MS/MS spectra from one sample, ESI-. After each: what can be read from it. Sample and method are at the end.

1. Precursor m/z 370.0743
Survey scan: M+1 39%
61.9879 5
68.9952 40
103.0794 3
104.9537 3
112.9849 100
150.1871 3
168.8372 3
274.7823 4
Candidate ion formulas, none certain: C17H15F3NO3S- (75% of fragment height). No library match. Retention time: 96 s. CE 35.

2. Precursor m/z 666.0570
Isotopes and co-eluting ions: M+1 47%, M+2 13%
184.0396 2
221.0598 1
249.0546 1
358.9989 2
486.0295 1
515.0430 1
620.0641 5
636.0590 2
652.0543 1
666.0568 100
Candidate ion formulas, none certain: C19H25NO23P- (100% of fragment height). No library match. Retention time: 101 s. CE 35.

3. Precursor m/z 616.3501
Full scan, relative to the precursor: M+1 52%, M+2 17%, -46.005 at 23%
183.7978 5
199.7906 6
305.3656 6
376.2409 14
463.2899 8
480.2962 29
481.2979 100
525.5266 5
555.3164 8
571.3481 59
Candidate ion formulas, none certain: C34H50NO9- (70% of fragment height). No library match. Retention time: 90 s. CE 35.

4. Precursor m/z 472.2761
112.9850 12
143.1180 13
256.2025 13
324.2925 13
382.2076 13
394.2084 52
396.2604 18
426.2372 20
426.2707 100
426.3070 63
Neutral losses: CH2O2 to 426.2707. Formula: undetermined. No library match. The spectrum may be mixed. Retention time: 108 s. CE 35.

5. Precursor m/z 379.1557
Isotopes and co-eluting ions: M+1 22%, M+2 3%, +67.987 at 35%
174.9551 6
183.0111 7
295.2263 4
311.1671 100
Candidate ion formulas, none certain: C20H27O5S- (67% of fragment height). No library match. Retention time: 111 s. CE 35.

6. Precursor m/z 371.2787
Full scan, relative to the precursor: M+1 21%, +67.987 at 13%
171.1017 29 C9H15O3-
211.1333 6 C12H19O3- loss of C9H20O2
229.8550 3
253.1794 13 C15H25O3- loss of C6H14O2
271.1889 4 C15H27O4- loss of C6H12O
293.2110 6 C18H29O3- loss of C3H10O2
311.1682 7
325.1865 24
325.2236 10
371.2786 100 precursor
Likely formula C21H40O5 ([M-H]-, ion C21H39O5-). This scan alone may not settle the call. Retention time: 108 s. CE 35.

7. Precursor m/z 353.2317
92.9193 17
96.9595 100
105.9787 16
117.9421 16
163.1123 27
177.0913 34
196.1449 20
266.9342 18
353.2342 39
Composition C20H33O5-; not identified further. This scan alone may not settle the call. The spectrum may be mixed. Retention time: 109 s. CE 35.

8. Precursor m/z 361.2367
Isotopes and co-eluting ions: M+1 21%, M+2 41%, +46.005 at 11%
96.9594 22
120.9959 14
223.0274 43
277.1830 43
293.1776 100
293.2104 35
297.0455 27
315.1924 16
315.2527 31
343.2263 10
Composition C22H33O4-; not identified further. This scan alone may not settle the call. Retention time: 111 s. CE 35.

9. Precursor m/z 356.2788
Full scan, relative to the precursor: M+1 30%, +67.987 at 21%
63.9418 4
67.9802 5
74.0242 51 C2H4NO2-
112.9848 5
272.2303 5
310.1573 5
310.2126 9
310.2739 11 C19H36NO2- loss of CH2O2
327.3936 5
356.2792 100 precursor
Best ion formula, uncertain: C20H38NO4-. This scan alone may not settle the call. Retention time: 110 s. CE 35.

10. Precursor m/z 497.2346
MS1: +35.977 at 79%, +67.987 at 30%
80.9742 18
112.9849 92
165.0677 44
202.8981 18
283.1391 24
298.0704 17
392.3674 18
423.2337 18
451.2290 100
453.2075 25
Neutral losses: CH2O2 to 451.2290, C2H2O3 to 423.2337. Formula: undetermined. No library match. Retention time: 99 s. CE 35.

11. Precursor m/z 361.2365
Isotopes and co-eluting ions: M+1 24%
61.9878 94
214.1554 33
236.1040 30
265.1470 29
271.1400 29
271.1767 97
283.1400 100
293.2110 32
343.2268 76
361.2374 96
Composition C22H33O4-; not identified further. This scan alone may not settle the call. Much of the strong signal is not assigned to this ion. Retention time: 105 s. CE 35.

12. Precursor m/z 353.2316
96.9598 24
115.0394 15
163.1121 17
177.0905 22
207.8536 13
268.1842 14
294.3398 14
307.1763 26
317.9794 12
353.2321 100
Composition C20H33O5-; not identified further. This scan alone may not settle the call. The spectrum may be mixed. Retention time: 105 s. CE 35.

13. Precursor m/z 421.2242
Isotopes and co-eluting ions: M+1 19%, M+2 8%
80.9647 83 HO3S-
277.1823 8
282.9940 6
345.1930 7 C17H29O7- loss of C3H8S
353.1989 14
357.0129 7
357.2606 6 C20H37O5- loss of O2S
375.2047 5
375.2732 33
421.2249 100 precursor
Likely formula C20H38O7S ([M-H]-, ion C20H37O7S-). Retention time: 111 s. CE 35.
Ranked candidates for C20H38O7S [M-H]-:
  Docusate, CCCCC(CC)COC(=O)CC(C(=O)OCC(CC)CCCC)S(=O)(=O)O, p=26%
  1,4-dioctoxy-1,4-dioxobutane-2-sulfonic acid, CCCCCCCCOC(=O)CC(C(=O)OCCCCCCCC)S(=O)(=O)O, p=10%
  2,3-bis(2-ethylhexyl)-2-sulfobutanedioic acid, CCCCC(CC)CC(C(=O)O)C(CC(CC)CCCC)(C(=O)O)S(=O)(=O)O, p=8%
  none of these, p=56%

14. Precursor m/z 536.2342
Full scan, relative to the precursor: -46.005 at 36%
96.9594 10
221.1540 9 C14H21O2-
222.1238 12 C11H16N3O2-
240.1338 31 C11H18N3O3-
265.1467 100
293.1757 9
358.0970 11 C12H16N5O8- loss of C12H18O
460.2189 54 C22H30N5O6- loss of C2H4O3
469.4908 9
490.2292 51 C23H32N5O7- loss of CH2O2
Composition C24H34N5O9-; not identified further. Class: Polypeptides. This scan alone may not settle the call. Retention time: 105 s. CE 35.

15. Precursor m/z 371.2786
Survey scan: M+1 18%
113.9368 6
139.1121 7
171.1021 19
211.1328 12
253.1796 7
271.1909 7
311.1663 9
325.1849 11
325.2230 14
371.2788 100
Composition C21H39O5-; not identified further. This scan alone may not settle the call. Retention time: 112 s. CE 35.

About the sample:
Sample origin: Homo sapiens
MS platform: Obitrap ID-X Tribrid
Material: tibial bone
Time: 2-10 days (fresh, pre-placement)
Method: HILIC, negative ESI, metabolomics
Clinical group: deceased body donor
Decomposition stage: Fresh
Data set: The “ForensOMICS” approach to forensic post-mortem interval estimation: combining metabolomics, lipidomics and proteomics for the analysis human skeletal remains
